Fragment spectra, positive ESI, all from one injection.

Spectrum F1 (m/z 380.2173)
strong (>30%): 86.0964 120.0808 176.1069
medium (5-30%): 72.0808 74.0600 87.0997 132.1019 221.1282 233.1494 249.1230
[M+H]+ of C19H29N3O5; a weak lead is Phe-Leu-Thr, CC(C)CC(NC(=O)C(N)Cc1ccccc1)C(=O)NC(C(=O)O)C(C)O or something close to it. RT = 4.3 min.
Peak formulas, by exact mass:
72.0808 C4H10N+
74.0600 C3H8NO+
86.0964 C5H12N+
120.0808 C8H10N+
132.1019 C6H14NO2+
176.1069 C11H14NO+
221.1282 C12H17N2O2+
233.1494 C10H21N2O4+
249.1230 C13H17N2O3+

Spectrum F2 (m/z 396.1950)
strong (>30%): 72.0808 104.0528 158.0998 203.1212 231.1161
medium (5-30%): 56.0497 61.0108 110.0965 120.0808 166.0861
[M+H]+ of C19H29N3O4S; probably Met-Val-Phe, CSCCC(N)C(=O)NC(C(=O)NC(Cc1ccccc1)C(=O)O)C(C)C or a near isomer. RT = 4.2 min.
Possible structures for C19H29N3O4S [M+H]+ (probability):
Met-Val-Phe, CSCCC(N)C(=O)NC(C(=O)NC(Cc1ccccc1)C(=O)O)C(C)C (0.74)
something else (0.26)
Peak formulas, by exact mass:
56.0497 C3H6N+
61.0108 C2H5S+
72.0808 C4H10N+
104.0528 C4H10NS+
110.0965 C7H12N+
120.0808 C8H10N+
158.0998 C8H16NS+
166.0861 C9H12NO2+
203.1212 C9H19N2OS+

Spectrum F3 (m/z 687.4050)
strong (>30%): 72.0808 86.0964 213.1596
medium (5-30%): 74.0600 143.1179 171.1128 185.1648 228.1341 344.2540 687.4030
Fragments with one fitting formula: 171.1128 C8H15N2O2+, 143.1179 C7H15N2O+, 86.0964 C5H12N+, 74.0600 C3H8NO+, 72.0808 C4H10N+. Commonly read as 86.0964 (leucine or isoleucine immonium), though other structures fit. No confident formula. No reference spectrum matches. RT = 4.1 min

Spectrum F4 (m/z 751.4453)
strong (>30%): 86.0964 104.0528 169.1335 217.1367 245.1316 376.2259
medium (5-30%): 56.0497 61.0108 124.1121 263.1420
Fragments with one fitting formula: 169.1335 C9H17N2O+, 124.1121 C8H14N+, 86.0964 C5H12N+, 56.0497 C3H6N+. Commonly read as 86.0964 (leucine or isoleucine immonium), though other structures fit. No confident formula. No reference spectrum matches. RT = 4.3 min

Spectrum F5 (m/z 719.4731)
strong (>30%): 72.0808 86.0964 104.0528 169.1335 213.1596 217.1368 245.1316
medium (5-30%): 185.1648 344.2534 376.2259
Fragments with one fitting formula: 169.1335 C9H17N2O+, 86.0964 C5H12N+, 72.0808 C4H10N+. Commonly read as 86.0964 (leucine or isoleucine immonium), though other structures fit. No confident formula. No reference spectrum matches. RT = 4.2 min

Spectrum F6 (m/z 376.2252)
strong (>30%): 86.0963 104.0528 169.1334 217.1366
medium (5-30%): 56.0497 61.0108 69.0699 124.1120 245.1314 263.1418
Fragments with one fitting formula: 169.1334 C9H17N2O+, 124.1120 C8H14N+, 86.0963 C5H12N+, 69.0699 C5H9+, 56.0497 C3H6N+. Commonly read as 86.0963 (leucine or isoleucine immonium), though other structures fit. No confident formula. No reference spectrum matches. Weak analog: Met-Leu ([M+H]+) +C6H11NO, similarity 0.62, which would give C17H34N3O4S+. RT = 4.2 min

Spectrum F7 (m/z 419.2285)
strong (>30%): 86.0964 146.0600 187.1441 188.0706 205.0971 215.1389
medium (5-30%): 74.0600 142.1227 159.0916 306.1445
[M+H]+ of C21H30N4O5; a weak lead is CCC(C)C(N)C(=O)NC(C(=O)NC(Cc1c[nH]c2ccccc12)C(=O)O)C(C)O or something close to it. Class: Polypeptides. RT = 4.2 min.
Peak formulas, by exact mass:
74.0600 C3H8NO+
86.0964 C5H12N+
142.1227 C8H16NO+
146.0600 C9H8NO+
159.0916 C10H11N2+
187.1441 C9H19N2O2+
188.0706 C11H10NO2+
205.0971 C11H13N2O2+
215.1389 C10H19N2O3+
306.1445 C15H20N3O4+

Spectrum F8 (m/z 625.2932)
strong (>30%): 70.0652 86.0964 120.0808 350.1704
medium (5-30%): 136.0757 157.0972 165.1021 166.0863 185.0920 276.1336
Fragments with one fitting formula: 166.0863 C9H12NO2+, 165.1021 C9H13N2O+, 157.0972 C7H13N2O2+, 136.0757 C8H10NO+, 120.0808 C8H10N+, 86.0964 C5H12N+, 70.0652 C4H8N+. Commonly read as 136.0757 (tyrosine immonium), 120.0808 (phenylalanine immonium), 86.0964 (leucine or isoleucine immonium), though other structures fit. No confident formula. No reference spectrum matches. RT = 4.2 min

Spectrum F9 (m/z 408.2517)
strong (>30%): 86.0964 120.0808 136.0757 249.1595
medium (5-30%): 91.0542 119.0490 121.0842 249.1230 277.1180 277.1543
Fragments with one fitting formula: 136.0757 C8H10NO+, 120.0808 C8H10N+, 91.0542 C7H7+, 86.0964 C5H12N+. Commonly read as 136.0757 (tyrosine immonium), 120.0808 (phenylalanine immonium), 86.0964 (leucine or isoleucine immonium), though other structures fit. No confident formula. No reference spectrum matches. RT = 4.2 min

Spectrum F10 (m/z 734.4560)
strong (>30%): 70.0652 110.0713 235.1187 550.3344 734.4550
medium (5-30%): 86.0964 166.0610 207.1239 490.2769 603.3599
C35H60N9O8+; most likely C35H59N9O8 as [M+H]+. No structure assigned. Class: Polypeptides. RT = 4.2 min.
Peak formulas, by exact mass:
70.0652 C4H8N+
86.0964 C5H12N+
110.0713 C5H8N3+
166.0610 C7H8N3O2+
207.1239 C10H15N4O+
235.1187 C11H15N4O2+
490.2769 C23H36N7O5+
550.3344 C26H44N7O6+
603.3599 C29H47N8O6+
734.4550 C35H60N9O8+ (precursor)

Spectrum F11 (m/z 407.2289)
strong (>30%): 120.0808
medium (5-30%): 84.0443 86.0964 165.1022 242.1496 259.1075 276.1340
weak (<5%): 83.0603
[M+H]+ of C20H30N4O5; a weak lead is Phe-Gln-Leu, CC(C)CC(NC(=O)C(CCC(N)=O)NC(=O)C(N)Cc1ccccc1)C(=O)O or something close to it. Class: Polypeptides. RT = 4.2 min.
Possible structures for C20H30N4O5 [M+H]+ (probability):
Phe-Gln-Leu, CC(C)CC(NC(=O)C(CCC(N)=O)NC(=O)C(N)Cc1ccccc1)C(=O)O (0.15)
Phe-Gln-Ile, CCC(C)C(NC(=O)C(CCC(N)=O)NC(=O)C(N)Cc1ccccc1)C(=O)O (0.08)
something else (0.77)
Peak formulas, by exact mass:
83.0603 C4H7N2+
84.0443 C4H6NO+
86.0964 C5H12N+
120.0808 C8H10N+
165.1022 C9H13N2O+
242.1496 C11H20N3O3+
259.1075 C14H15N2O3+
276.1340 C14H18N3O3+

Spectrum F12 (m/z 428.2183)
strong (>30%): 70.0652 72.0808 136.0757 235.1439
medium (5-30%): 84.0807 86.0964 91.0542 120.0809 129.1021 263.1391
[M+H]+ of C23H29N3O5; a weak lead is Tyr-Val-Phe, CC(C)C(NC(=O)C(N)Cc1ccc(O)cc1)C(=O)NC(Cc1ccccc1)C(=O)O or something close to it. Class: Carboxylic acids and derivatives. RT = 4.1 min.
Possible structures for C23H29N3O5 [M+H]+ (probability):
Tyr-Val-Phe, CC(C)C(NC(=O)C(N)Cc1ccc(O)cc1)C(=O)NC(Cc1ccccc1)C(=O)O (0.69)
something else (0.31)
Peak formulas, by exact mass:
70.0652 C4H8N+
72.0808 C4H10N+
84.0807 C5H10N+
86.0964 C5H12N+
91.0542 C7H7+
120.0809 C8H10N+
129.1021 C6H13N2O+
136.0757 C8H10NO+
235.1439 C13H19N2O2+
263.1391 C14H19N2O3+

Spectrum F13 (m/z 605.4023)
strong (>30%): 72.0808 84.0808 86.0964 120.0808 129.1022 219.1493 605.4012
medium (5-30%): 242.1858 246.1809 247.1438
[M+H]+ of C31H52N6O6; a weak lead is CC(C)CC(NC(=O)C(NC(=O)C(NC(=O)C(N)Cc1ccccc1)C(C)C)C(C)C)C(=O)NC(CCCCN)C(=O)O or something close to it. RT = 4.2 min.
Possible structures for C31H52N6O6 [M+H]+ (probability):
CC(C)CC(NC(=O)C(NC(=O)C(NC(=O)C(N)Cc1ccccc1)C(C)C)C(C)C)C(=O)NC(CCCCN)C(=O)O (0.17)
CC(C)CC(NC(=O)C(CCCCN)NC(=O)C(NC(=O)C(NC(=O)C(N)Cc1ccccc1)C(C)C)C(C)C)C(=O)O (0.14)
CC(C)CC(NC(=O)C(NC(=O)C(N)Cc1ccccc1)C(C)C)C(=O)NC(C(=O)NC(CCCCN)C(=O)O)C(C)C (in silico) (0.03)
something else (0.66)
Peak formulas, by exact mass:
72.0808 C4H10N+
84.0808 C5H10N+
86.0964 C5H12N+
120.0808 C8H10N+
129.1022 C6H13N2O+
219.1493 C13H19N2O+
242.1858 C12H24N3O2+
246.1809 C11H24N3O3+
247.1438 C14H19N2O2+
605.4012 C31H53N6O6+ (precursor)

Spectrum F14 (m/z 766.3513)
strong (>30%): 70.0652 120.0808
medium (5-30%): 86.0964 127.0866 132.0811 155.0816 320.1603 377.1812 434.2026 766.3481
Fragments with one fitting formula: 155.0816 C7H11N2O2+, 132.0811 C9H10N+, 127.0866 C6H11N2O+, 120.0808 C8H10N+, 86.0964 C5H12N+, 70.0652 C4H8N+. Commonly read as 120.0808 (phenylalanine immonium), 70.0652 (proline immonium), though other structures fit. No confident formula. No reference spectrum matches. RT = 4.2 min

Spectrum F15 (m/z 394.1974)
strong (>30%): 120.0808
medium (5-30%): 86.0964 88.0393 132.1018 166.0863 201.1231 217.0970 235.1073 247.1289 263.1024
C19H28N3O6+; most likely C19H27N3O6 as [M+H]+. No structure assigned. Class: Polypeptides. RT = 4.2 min.
Possible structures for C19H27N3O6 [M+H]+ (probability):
Phe-Asp-Ile, CCC(C)C(NC(=O)C(CC(=O)O)NC(=O)C(N)Cc1ccccc1)C(=O)O (0.19)
Phe-Asp-Leu, CC(C)CC(NC(=O)C(CC(=O)O)NC(=O)C(N)Cc1ccccc1)C(=O)O (0.13)
something else (0.68)
Peak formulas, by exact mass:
86.0964 C5H12N+
88.0393 C3H6NO2+
120.0808 C8H10N+
132.1018 C6H14NO2+
166.0863 C9H12NO2+
201.1231 C9H17N2O3+
217.0970 C12H13N2O2+
235.1073 C12H15N2O3+
247.1289 C10H19N2O5+
263.1024 C13H15N2O4+

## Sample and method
Source: Homo sapiens
Mass spectrometer: Q Exactive
Treatment: after Trikafta
Clinical group: cystic fibrosis
Project: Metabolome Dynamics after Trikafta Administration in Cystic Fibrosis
Tags: Cystic fibrosis, TRIKAFTA
Accession: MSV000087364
